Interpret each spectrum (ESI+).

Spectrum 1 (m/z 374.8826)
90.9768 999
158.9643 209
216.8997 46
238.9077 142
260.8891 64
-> Likely inorganic or metal-containing ion. Retention time: 499 s.

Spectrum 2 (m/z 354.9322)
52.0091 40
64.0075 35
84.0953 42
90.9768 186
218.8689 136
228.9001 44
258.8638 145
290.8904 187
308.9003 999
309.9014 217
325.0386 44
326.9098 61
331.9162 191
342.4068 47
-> Likely inorganic or metal-containing ion. Retention time: 500 s.

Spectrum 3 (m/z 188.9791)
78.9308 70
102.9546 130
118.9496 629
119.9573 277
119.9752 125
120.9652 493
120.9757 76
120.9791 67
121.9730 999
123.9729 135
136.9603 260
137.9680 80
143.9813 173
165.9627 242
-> Likely inorganic or metal-containing ion. Retention time: 500 s.

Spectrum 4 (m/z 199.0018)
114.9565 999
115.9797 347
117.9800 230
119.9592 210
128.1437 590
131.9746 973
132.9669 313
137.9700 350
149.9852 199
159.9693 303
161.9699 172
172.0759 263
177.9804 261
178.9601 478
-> Likely inorganic or metal-containing ion. Retention time: 500 s.

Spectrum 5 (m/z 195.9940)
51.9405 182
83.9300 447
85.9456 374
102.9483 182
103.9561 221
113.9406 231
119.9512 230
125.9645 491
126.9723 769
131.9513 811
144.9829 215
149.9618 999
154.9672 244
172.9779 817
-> Likely inorganic or metal-containing ion. Retention time: 501 s.

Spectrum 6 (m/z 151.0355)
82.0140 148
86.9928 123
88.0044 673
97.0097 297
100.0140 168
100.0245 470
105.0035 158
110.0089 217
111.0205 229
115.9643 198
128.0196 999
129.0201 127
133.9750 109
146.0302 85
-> Reads as magnesium adduct ion (MgC5H7N2O2+). A better scan would help confirm this. Retention time: 501 s.

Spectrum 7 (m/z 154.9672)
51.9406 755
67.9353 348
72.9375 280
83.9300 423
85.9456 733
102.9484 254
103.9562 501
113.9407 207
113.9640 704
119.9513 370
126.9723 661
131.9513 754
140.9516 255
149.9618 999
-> Likely inorganic or metal-containing ion. Retention time: 501 s.

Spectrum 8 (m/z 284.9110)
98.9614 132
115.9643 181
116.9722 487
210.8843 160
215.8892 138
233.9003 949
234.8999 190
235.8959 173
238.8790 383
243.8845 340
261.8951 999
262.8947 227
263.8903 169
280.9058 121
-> Likely inorganic or metal-containing ion. Retention time: 502 s.

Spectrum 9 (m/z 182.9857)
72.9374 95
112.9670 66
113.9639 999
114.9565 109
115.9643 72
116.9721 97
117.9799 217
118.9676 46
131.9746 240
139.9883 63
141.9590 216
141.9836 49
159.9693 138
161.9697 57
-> Likely inorganic or metal-containing ion. Retention time: 502 s.

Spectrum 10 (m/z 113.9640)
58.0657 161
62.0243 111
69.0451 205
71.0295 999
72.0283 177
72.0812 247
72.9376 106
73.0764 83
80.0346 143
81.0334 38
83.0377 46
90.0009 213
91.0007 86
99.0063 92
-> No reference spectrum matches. No confident formula. Retention time: 502 s.

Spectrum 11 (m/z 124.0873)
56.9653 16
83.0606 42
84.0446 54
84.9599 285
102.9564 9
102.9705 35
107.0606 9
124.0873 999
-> The ion is C6H10N3+. Possibly formed in the source. Retention time: 502 s.

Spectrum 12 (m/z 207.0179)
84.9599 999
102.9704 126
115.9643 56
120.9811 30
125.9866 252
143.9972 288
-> Likely inorganic or metal-containing ion. Retention time: 502 s.

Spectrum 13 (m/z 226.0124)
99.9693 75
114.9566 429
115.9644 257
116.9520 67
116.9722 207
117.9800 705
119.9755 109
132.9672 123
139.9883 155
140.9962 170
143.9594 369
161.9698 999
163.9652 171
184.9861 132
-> Likely inorganic or metal-containing ion. Retention time: 503 s.

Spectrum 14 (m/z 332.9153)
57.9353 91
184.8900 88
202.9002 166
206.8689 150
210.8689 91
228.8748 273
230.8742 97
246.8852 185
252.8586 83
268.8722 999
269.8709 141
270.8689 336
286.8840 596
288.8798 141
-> Likely inorganic or metal-containing ion. Retention time: 503 s.

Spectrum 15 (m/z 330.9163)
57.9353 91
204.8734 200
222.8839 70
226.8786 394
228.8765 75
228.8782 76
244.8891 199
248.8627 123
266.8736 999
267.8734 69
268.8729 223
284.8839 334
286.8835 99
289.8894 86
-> Likely inorganic or metal-containing ion. Retention time: 503 s.

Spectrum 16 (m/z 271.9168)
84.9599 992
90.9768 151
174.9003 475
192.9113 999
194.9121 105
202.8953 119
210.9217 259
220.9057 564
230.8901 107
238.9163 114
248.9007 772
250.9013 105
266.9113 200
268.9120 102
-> Likely inorganic or metal-containing ion. Retention time: 504 s.

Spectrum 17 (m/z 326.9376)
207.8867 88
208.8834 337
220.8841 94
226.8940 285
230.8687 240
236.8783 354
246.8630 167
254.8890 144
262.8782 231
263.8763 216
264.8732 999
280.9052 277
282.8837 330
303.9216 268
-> Likely inorganic or metal-containing ion. Retention time: 504 s.

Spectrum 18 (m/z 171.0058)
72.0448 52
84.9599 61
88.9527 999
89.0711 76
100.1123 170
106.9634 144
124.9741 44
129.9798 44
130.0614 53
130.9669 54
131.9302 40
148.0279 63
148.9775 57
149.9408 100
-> Likely inorganic or metal-containing ion. Retention time: 504 s.

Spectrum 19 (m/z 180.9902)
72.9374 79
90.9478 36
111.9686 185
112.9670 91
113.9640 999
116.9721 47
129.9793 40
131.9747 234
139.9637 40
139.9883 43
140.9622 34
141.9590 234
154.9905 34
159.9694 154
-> Likely inorganic or metal-containing ion. Retention time: 505 s.

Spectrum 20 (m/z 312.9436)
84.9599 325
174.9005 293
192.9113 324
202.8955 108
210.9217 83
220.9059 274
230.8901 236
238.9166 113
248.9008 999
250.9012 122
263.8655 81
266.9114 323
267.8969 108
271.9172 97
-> Likely inorganic or metal-containing ion. Retention time: 505 s.

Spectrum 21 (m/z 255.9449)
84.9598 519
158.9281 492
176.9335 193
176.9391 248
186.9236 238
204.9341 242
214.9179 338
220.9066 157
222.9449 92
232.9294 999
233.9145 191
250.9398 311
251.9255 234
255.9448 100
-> Likely inorganic or metal-containing ion. Retention time: 505 s.

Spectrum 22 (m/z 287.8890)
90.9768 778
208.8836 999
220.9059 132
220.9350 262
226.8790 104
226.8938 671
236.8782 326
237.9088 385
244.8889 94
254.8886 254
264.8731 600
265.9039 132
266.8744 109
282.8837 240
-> Likely inorganic or metal-containing ion. Retention time: 506 s.

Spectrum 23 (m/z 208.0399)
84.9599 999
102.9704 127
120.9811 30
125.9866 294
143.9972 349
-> Reads as calcium adduct ion (CaC7H10N3O2+). Retention time: 506 s.

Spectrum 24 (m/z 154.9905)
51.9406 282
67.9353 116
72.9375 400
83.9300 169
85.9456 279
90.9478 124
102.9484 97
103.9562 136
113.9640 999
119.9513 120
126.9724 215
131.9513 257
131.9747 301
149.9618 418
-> Likely inorganic or metal-containing ion. Retention time: 507 s.

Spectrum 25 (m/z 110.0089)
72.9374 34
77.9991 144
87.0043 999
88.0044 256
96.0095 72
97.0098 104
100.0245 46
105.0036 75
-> Reads as magnesium adduct ion (MgC3H4NO2+). Retention time: 507 s.

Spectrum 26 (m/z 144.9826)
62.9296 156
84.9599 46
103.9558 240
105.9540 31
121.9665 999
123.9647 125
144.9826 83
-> Likely inorganic or metal-containing ion. Retention time: 508 s.

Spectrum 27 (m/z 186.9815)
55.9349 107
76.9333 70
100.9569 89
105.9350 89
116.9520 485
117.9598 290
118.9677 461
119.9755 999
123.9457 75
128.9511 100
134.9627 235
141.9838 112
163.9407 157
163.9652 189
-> Likely inorganic or metal-containing ion. Retention time: 510 s.

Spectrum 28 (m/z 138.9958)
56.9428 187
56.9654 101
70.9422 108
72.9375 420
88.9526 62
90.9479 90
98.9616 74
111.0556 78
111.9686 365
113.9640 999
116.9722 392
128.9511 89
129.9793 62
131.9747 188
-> Likely inorganic or metal-containing ion. Retention time: 511 s.

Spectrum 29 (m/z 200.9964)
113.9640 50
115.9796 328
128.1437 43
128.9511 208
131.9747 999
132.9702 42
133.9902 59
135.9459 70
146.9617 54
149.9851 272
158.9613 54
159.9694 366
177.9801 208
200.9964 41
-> Likely inorganic or metal-containing ion. Retention time: 511 s.

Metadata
Source: Homo sapiens
MS platform: Q Exactive
Study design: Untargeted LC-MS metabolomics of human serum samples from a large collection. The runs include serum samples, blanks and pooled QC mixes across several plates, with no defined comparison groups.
Material: serum
Title: U19 T1000 Serum Untargeted Metabolomics
